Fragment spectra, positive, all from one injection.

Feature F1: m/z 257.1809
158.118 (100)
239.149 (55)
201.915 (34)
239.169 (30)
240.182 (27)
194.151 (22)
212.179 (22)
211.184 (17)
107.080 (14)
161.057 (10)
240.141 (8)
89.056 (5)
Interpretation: Neutral losses: H2O to 239.169. Small ions: 107.080 C3H11N2O2+. Retention time: 128 s.

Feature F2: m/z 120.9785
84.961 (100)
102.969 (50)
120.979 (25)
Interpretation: Reads as inorganic or metal-containing ion. This scan alone may not settle the call. Retention time: 129 s.

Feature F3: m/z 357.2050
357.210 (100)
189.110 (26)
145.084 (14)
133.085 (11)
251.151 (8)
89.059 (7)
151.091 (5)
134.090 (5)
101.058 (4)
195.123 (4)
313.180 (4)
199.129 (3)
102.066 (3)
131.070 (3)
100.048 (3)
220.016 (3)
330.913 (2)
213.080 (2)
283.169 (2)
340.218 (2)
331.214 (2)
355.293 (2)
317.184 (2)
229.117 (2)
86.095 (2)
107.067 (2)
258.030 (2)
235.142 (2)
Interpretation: Small ions: 89.059 C4H9O2+, 86.095 C5H12N+. Possible markers: 89.059 (polyethylene glycol unit). Retention time: 134 s.

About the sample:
Source: Homo sapiens
MS platform: maXis
Run details: clinical group: healthy; material: facial skin swab; extract: ethanol-water 1:1; method: C18 reverse phase, ESI positive, maXis
Data set: Shiseido skin samples
